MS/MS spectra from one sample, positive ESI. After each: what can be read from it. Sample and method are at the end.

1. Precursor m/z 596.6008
95.0866:7[C7H11+] 266.2852:19[C18H36N+] 284.2961:53[C18H38NO+] 285.2986:13 312.3277:48[C20H42NO+] 313.2766:11 313.3323:8 560.5732:8 578.5891:100[C38H76NO2+ (H2O lost)] 579.5916:47 580.5956:9 593.4772:18 594.4777:9 596.5941:7[C38H78NO3+ precursor]
Annotation?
Tentatively the lipid Cer 38:0;O2 (C38H77NO3, [M+H]+). Eluted at 630 s.

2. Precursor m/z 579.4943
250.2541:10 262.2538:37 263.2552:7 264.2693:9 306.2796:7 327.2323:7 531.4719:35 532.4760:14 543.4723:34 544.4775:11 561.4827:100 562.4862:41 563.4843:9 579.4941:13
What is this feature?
Precursor loses H2O to 561.4827, 2 H2O to 543.4723. Eluted at 625 s.

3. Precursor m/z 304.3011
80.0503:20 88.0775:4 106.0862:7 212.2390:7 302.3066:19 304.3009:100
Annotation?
Ion formula C21H38N+; adduct and structure open. Eluted at 651 s.

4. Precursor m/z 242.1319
115.0543:17[C9H7+] 116.0626:34[C9H8+•] 131.0728:3 132.0828:11 133.0670:3 133.0878:14 151.0316:21 153.0292:10 168.0579:100[C9H11ClN+ (C4H10O lost)] 169.0608:9 170.0550:28
Annotation?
[M+H]+ of C13H20ClNO; probably threo-Dihydrobupropion, CC(NC(C)(C)C)C(O)c1cccc(Cl)c1 or a near isomer. Class: Benzene and substituted derivatives. Eluted at 625 s.
Structure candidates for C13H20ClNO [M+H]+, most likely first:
0.45 threo-Dihydrobupropion, CC(NC(C)(C)C)C(O)c1cccc(Cl)c1
0.55 other

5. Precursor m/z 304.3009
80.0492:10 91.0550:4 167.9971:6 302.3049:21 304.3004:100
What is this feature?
Ion formula C21H38N+; adduct and structure open. Eluted at 620 s.

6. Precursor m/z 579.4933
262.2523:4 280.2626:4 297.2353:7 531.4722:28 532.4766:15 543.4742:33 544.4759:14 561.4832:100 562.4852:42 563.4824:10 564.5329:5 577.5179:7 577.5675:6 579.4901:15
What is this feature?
Precursor loses H2O to 561.4832, 2 H2O to 543.4742. Eluted at 635 s.

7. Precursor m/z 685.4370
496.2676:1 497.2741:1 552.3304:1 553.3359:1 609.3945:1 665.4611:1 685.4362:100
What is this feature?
Best ion formula, uncertain: C42H63NaO4P+. This ion alone may not settle the call. Eluted at 659 s.

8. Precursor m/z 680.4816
439.2049:23[C26H32O4P+] 440.2078:6 495.2668:98[C30H40O4P+] 496.2698:35 497.2753:8 551.3293:100[C34H48O4P+] 552.3327:35 553.3364:6 607.3905:84[C38H56O4P+ (C4H11N lost)] 608.3955:32 609.3984:9 663.4544:49[C42H64O4P+ (NH3 lost)] 664.4559:24 665.4578:5
Annotation?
[M+NH4]+ of C42H63O4P, probably Tris(2,4-di-tert-butylphenyl)phosphate, CC(C)(C)c1ccc(OP(=O)(Oc2ccc(C(C)(C)C)cc2C(C)(C)C)Oc2ccc(C(C)(C)C)cc2C(C)(C)C)c(C(C)(C)C)c1. Class: Organic phosphoric acids and derivatives. Eluted at 662 s.
Structure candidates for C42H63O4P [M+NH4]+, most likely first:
0.80 Tris(2,4-di-tert-butylphenyl)phosphate, CC(C)(C)c1ccc(OP(=O)(Oc2ccc(C(C)(C)C)cc2C(C)(C)C)Oc2ccc(C(C)(C)C)cc2C(C)(C)C)c(C(C)(C)C)c1
0.20 other

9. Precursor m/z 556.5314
95.0876:4 97.1012:5[C7H13+] 254.2849:10[C17H36N+] 266.2851:50[C18H36N+] 267.2884:9 272.2593:20[C16H34NO2+] 284.2958:63[C18H38NO+] 285.2990:12 520.5110:14[C34H66NO2+ (2 H2O lost)] 521.5108:4 538.5200:100[C34H68NO3+ (H2O lost)] 539.5241:38 540.5264:9 556.5355:4[C34H70NO4+ precursor]
Best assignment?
Probably Cer 34:0;O3, C34H69NO4, as [M+H]+. Eluted at 638 s.

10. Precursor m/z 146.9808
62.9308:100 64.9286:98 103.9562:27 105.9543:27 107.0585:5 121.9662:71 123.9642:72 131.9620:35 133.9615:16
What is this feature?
Likely inorganic or metal-containing ion. Eluted at 649 s.

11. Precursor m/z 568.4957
266.2863:41[C18H36N+] 278.2847:100[C19H36N+] 279.2875:35 282.2794:73[C18H36NO+] 283.2832:20 284.2943:18[C18H38NO+] 296.2939:34 300.2915:54[C18H38NO2+] 310.3099:33[C20H40NO+] 314.3083:14 326.2705:28[C19H36NO3+] 548.5377:13 566.5554:28 566.6289:20
Identity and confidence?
Best ion formula, uncertain: C34H66NO5+. Eluted at 633 s.

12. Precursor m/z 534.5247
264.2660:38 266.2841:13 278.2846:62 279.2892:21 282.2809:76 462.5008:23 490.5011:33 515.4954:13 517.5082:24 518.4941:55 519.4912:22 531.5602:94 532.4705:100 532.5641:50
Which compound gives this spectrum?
Best ion formula, uncertain: C35H68NO2+. Eluted at 658 s.

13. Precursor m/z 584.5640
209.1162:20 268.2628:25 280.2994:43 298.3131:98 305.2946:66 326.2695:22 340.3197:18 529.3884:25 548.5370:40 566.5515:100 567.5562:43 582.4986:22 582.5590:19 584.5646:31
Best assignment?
Ion C36H74NO4+, likely [M+H]+ of C36H73NO4; structure open. Eluted at 646 s.

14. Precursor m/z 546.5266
250.2522:13 251.2572:3 262.2541:100[C18H32N+] 263.2579:23 264.2687:16[C18H34N+] 265.2718:4 280.2643:16[C18H34NO+] 281.2684:5 282.2769:3 543.5302:4 544.4734:7
Which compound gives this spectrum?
Tentatively the lipid Cer 36:2;O2 (C36H69NO3, [M+H-H2O]+). This ion alone may not settle the call. Eluted at 647 s.

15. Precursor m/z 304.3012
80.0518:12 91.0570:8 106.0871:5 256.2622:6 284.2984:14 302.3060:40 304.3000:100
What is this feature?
Ion formula C21H38N+; adduct and structure open. This scan alone may not settle the call. Eluted at 622 s.

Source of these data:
Species: Homo sapiens
Mass spectrometer: maXis
Material: saliva
Treatment: before tooth brushing
Extract: methanol
Time: time point 1
Data set: SEED - Saliva Metabolomics
MassIVE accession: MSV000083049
